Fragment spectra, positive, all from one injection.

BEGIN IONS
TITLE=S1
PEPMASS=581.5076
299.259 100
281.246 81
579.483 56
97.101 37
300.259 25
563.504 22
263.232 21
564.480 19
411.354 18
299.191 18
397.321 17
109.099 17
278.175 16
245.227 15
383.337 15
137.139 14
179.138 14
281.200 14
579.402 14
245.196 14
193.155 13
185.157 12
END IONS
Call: Best ion formula, uncertain: C36H69O5+. This scan alone may not settle the call. Much of the strong signal is not assigned to this ion. tR 569 s.

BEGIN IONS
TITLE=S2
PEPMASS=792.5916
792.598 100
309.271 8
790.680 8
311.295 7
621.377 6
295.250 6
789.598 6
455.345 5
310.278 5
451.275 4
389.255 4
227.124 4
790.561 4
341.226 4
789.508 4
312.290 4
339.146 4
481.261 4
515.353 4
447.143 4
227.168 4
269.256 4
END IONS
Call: Best ion formula, uncertain: C44H83NNaO9+. This ion alone may not settle the call. tR 571 s.
Peaks: 792.598 C44H83NNaO9+ precursor; 455.345 C28H48NaO3+; 312.290 C19H38NO2+; 311.295 C20H39O2+; 227.124 C10H20NaO4+

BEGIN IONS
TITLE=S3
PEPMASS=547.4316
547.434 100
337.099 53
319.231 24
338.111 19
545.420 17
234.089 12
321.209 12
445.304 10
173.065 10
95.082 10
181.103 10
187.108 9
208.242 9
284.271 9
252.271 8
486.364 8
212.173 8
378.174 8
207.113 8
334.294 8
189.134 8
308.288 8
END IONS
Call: Best ion formula, uncertain: C32H60NaO5+. This ion alone may not settle the call. tR 544 s.

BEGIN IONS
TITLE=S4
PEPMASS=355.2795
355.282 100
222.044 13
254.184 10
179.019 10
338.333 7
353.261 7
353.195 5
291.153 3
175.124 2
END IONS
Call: Best ion formula, uncertain: C21H39O4+. This scan alone may not settle the call. tR 558 s.

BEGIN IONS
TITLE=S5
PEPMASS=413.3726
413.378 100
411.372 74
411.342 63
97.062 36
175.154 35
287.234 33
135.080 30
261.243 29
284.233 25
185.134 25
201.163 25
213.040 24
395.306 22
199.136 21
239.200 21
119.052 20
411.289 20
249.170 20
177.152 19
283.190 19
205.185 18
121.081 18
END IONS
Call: Best ion formula, uncertain: C29H49O+. This scan alone may not settle the call. Much of the strong signal is not assigned to this ion. tR 558 s.

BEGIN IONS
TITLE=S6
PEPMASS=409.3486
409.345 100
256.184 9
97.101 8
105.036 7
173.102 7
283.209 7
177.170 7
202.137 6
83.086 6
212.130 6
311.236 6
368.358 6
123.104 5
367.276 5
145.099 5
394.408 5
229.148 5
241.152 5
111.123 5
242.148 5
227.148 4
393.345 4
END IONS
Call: Small ions: 97.101 C7H13+, 83.086 C6H11+. No formula scored well. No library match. tR 572 s.

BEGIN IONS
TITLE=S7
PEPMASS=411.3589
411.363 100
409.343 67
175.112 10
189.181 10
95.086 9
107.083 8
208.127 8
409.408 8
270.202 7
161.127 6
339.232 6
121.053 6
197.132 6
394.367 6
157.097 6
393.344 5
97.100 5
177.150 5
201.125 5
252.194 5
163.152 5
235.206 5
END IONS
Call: Small ions: 97.100 C7H13+, 95.086 C7H11+. Ranked ion formulas (unconfirmed): C24H47N2O3+ (67% of fragment height). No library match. tR 559 s.

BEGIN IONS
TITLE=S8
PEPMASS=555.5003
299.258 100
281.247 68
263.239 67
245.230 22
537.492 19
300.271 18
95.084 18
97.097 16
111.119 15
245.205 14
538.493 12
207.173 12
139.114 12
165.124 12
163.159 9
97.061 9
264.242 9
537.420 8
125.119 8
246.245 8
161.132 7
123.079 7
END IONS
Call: Ion C34H67O5+, likely [M+H]+ of C34H66O5; structure open. This scan alone may not settle the call. tR 567 s.
Peaks: 537.492 C34H65O4+ (loss of H2O); 299.258 C18H35O3+; 281.247 C18H33O2+; 263.239 C18H31O+; 207.173 C14H23O+; 161.132 C12H17+; 123.079 C8H11O+; 111.119 C8H15+; 95.084 C7H11+

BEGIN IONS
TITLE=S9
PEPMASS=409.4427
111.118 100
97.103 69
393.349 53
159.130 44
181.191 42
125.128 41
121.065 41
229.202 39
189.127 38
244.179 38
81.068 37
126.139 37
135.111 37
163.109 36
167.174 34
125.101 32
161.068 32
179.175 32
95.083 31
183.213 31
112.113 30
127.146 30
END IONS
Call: Small ions: 112.113 C7H14N+, 111.118 C8H15+. No formula scored well. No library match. tR 568 s.

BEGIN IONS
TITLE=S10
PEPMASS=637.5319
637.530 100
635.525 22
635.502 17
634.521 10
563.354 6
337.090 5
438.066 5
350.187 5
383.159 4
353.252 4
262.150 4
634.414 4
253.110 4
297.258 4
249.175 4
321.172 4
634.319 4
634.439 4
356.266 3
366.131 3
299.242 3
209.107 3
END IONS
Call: Best ion formula, uncertain: C39H71O6+. The selected precursor is its M+2 isotope peak. tR 576 s.

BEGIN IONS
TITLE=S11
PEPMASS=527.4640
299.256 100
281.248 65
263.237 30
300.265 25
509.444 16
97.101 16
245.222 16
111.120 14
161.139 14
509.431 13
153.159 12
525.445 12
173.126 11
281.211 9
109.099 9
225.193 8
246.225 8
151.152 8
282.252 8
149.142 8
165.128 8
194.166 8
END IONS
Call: Best ion formula, uncertain: C32H63O5+. tR 545 s.
Peaks: 299.256 C18H35O3+; 281.248 C18H33O2+; 281.211 C17H29O3+; 263.237 C18H31O+; 165.128 C11H17O+; 97.101 C7H13+

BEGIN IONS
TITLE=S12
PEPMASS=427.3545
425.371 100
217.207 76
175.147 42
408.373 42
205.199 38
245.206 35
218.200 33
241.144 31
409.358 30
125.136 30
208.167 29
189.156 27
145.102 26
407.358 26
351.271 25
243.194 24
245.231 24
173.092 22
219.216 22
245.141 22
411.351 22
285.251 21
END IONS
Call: Best ion formula, uncertain: C29H47O2+. This scan alone may not settle the call. Much of the strong signal is not assigned to this ion. tR 542 s.

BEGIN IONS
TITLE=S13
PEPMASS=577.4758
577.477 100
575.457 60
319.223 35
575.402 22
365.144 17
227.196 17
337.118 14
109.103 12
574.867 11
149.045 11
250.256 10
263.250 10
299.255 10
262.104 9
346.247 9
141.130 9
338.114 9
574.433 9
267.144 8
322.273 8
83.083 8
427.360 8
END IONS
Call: Best ion formula, uncertain: C36H65O5+. This scan alone may not settle the call. Much of the strong signal is not assigned to this ion. tR 572 s.

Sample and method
Organism or sample type: Homo sapiens
Mass spectrometer: maXis
Method: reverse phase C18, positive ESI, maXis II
Material: skin swab
Extract: 80% methanol
Treatment: decomposition of donor body outdoors
Clinical group: deceased
Title: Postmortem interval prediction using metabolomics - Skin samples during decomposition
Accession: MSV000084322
